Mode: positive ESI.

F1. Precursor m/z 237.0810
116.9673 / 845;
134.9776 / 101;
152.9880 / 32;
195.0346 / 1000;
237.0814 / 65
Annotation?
Probably not a sample metabolite as such: calcium adduct ion, CaC8H21O3S+. Estimated probability 0.93. Retention time: 30.6 min.

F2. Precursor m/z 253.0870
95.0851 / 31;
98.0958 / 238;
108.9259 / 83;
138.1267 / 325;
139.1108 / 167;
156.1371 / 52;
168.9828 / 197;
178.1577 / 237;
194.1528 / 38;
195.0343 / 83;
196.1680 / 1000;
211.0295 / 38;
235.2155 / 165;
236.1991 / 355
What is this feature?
By mass alone: 139.1108 C9H15O+. No confident formula. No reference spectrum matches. Retention time: 30.6 min.

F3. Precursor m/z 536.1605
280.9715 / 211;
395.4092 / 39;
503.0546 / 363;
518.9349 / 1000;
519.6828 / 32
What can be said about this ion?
Reads as siloxane background ion. This scan alone may not settle the call. Estimated probability 0.93. Retention time: 30.7 min.

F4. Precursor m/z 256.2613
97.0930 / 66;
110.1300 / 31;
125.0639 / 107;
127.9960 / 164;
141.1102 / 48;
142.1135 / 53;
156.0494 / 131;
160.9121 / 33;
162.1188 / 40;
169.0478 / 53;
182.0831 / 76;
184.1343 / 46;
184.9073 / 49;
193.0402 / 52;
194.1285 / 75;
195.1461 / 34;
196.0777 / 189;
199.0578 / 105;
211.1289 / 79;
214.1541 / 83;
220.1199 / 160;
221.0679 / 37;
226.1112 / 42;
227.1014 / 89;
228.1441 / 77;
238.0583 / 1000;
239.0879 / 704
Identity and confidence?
Tentative composition C16H34NO+. Much of the strong signal is not assigned to this ion. Retention time: 30.8 min.

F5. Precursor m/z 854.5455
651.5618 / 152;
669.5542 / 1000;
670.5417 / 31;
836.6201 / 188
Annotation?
Tentative composition C46H81NO11P+. This scan alone may not settle the call. Estimated probability 0.75. Retention time: 30.8 min.
Peak assignments: m/z 669.5542 C40H78O5P+

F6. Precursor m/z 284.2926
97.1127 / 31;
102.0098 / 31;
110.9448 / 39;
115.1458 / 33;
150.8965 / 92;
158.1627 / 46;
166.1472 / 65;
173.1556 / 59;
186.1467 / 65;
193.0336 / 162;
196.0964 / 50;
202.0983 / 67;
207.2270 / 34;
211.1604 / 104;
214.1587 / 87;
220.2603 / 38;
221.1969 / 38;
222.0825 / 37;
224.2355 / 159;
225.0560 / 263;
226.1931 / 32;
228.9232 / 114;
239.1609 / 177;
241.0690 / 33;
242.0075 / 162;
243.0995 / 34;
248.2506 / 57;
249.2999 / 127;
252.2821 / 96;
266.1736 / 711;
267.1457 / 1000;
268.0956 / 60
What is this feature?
Tentative composition C18H38NO+. Much of the strong signal is not assigned to this ion. Retention time: 30.8 min.

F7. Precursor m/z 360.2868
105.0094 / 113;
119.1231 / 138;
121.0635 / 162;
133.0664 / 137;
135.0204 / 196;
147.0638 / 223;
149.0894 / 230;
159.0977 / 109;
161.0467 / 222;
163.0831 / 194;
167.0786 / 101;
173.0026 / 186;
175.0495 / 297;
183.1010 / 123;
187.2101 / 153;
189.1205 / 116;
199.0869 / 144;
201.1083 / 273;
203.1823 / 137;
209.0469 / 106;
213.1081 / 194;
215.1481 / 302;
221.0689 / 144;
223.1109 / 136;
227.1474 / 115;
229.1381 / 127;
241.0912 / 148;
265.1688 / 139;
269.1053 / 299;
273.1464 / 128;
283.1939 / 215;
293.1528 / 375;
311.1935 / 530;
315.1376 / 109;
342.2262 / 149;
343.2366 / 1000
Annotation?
The ion is C23H38NO2+. This scan alone may not settle the call. Much of the strong signal is not assigned to this ion. Retention time: 30.8 min.

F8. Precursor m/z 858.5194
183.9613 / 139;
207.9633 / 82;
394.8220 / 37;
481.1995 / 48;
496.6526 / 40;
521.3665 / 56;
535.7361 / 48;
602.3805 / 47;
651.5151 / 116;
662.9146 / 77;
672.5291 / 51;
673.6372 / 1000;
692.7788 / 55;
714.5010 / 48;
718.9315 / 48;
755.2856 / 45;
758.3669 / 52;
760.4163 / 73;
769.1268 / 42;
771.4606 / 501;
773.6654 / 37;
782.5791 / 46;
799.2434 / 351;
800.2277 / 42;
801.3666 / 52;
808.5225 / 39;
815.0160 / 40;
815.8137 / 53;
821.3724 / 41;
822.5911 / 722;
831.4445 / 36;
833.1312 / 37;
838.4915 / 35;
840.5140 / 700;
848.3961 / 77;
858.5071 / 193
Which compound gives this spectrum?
Tentative composition C46H78NNaO10P+. Another ion of the same compound would help confirm this. Much of the strong signal is not assigned to this ion. Retention time: 30.9 min.

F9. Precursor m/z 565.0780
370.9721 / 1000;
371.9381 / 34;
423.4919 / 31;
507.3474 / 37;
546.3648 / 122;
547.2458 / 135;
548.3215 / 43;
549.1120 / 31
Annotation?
[M+H]+ of C16H26N2O16P2; a weak lead is dTDP-D-glucose, Cc1cn(C2CC(O)C(COP(=O)(O)OP(=O)(O)OC3OC(CO)C(O)C(O)C3O)O2)c(=O)[nH]c1=O or something close to it. Estimated probability 0.56. Retention time: 30.9 min.
Candidates for C16H26N2O16P2 [M+H]+, with the chance of each: dTDP-D-glucose, Cc1cn(C2CC(O)C(COP(=O)(O)OP(=O)(O)OC3OC(CO)C(O)C(O)C3O)O2)c(=O)[nH]c1=O, p=0.56; none of these, p=0.44

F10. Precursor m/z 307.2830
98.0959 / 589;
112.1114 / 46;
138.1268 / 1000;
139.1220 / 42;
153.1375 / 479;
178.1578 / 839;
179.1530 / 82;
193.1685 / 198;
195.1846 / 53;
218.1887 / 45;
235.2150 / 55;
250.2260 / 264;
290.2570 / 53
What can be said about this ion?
[M+H]+ of C18H34N4; a weak lead is CCC1CC(=NN=C2CC(C)(C)NC(C)(C)C2)CC(C)(C)N1 or something close to it. Estimated probability 0.51. Retention time: 31.0 min.
Peak assignments: m/z 98.0959 C6H12N+; m/z 112.1114 C7H14N+; m/z 138.1268 C9H16N+; m/z 139.1220 C8H15N2+; m/z 153.1375 C9H17N2+; m/z 178.1578 C12H20N+; m/z 179.1530 C11H19N2+; m/z 193.1685 C12H21N2+; m/z 195.1846 C12H23N2+; m/z 218.1887 C15H24N+ (C3H11N3 lost); m/z 235.2150 C15H27N2+ (C3H8N2 lost); m/z 250.2260 C15H28N3+ (C3H7N lost); m/z 290.2570 C18H32N3+ (NH3 lost)
Candidates for C18H34N4 [M+H]+, with the chance of each: CC1(C)CC(=NN=C2CC(C)(C)NC(C)(C)C2)CC(C)(C)N1, p=0.22; CCC1CC(=NN=C2CC(C)(C)NC(C)(C)C2)CC(C)(C)N1, p=0.09; none of these, p=0.69

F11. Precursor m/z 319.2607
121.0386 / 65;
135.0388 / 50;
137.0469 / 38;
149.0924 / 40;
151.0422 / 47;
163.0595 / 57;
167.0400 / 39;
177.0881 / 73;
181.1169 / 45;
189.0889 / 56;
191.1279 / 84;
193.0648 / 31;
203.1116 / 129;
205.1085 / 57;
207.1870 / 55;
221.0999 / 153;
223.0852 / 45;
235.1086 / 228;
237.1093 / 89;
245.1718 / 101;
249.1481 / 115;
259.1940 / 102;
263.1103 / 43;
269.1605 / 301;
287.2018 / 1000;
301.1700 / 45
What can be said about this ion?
The ion is C21H35O2+. This scan alone may not settle the call. Much of the strong signal is not assigned to this ion. Retention time: 31.1 min.

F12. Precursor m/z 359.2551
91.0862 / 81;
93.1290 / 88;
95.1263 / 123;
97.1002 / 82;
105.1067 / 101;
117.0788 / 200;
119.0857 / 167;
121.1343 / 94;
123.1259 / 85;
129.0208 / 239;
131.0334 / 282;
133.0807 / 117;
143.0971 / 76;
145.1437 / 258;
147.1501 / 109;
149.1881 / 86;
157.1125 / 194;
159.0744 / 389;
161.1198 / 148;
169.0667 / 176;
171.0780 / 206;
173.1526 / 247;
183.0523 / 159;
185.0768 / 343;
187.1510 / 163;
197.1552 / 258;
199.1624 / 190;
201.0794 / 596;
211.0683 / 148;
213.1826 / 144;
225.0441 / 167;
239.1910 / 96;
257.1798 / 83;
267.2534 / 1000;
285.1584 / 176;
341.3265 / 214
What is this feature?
The ion is C23H35O3+. This scan alone may not settle the call. Much of the strong signal is not assigned to this ion. Retention time: 31.1 min.

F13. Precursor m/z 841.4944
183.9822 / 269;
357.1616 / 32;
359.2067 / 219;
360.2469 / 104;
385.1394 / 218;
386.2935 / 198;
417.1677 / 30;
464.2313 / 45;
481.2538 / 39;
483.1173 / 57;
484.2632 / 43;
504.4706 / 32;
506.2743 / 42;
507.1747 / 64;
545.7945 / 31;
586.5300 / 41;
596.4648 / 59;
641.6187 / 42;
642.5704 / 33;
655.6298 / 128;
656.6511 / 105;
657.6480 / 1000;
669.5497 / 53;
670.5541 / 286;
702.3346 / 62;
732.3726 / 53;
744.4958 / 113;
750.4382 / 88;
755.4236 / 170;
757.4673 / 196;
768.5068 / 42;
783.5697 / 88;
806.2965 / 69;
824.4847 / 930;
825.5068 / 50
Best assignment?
Tentative composition C46H75NaO10P+. Another ion of the same compound would help confirm this. Much of the strong signal is not assigned to this ion. Retention time: 31.1 min.

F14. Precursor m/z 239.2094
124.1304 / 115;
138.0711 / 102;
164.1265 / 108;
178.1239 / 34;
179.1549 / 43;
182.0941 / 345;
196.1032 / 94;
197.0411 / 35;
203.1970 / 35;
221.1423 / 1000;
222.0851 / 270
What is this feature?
The ion is C14H27N2O+. This scan alone may not settle the call. Much of the strong signal is not assigned to this ion. Retention time: 31.2 min.

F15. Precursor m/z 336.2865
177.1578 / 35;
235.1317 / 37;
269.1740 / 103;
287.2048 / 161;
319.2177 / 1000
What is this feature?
Tentative composition C21H38NO2+. Much of the strong signal is not assigned to this ion. Retention time: 31.3 min.

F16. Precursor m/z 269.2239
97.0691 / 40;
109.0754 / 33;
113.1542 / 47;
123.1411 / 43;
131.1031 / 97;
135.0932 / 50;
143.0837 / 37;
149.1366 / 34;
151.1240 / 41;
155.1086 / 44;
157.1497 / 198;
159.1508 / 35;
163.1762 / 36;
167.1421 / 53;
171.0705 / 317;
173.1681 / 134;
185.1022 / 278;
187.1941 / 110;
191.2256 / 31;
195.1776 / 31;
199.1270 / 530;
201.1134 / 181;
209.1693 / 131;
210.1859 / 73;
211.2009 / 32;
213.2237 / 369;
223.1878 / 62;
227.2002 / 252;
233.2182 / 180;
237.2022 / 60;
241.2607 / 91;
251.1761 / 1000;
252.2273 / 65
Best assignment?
Tentative composition C20H29+. Another ion of the same compound would help confirm this. Much of the strong signal is not assigned to this ion. Retention time: 31.3 min.

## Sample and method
Species: Mus musculus
Study design: Lipidomics of mouse lungs during normal postnatal development, comparing post-natal day 7, day 14 and adult animals. Lipid fractions from a modified Folch extraction were analysed by LC-MS/MS.
Preparation in this study: Modified Folch chloroform-methanol-water extraction; lipid layer in methanol; nanoUPLC HSS T3 column, 90 min gradient; Velos Orbitrap, HCD and CID, positive mode.
Material: lung
Strain: C57BL/6J
Method: LC-MS/MS lipidomics, HSS T3 column, Velos Orbitrap, positive mode
Title: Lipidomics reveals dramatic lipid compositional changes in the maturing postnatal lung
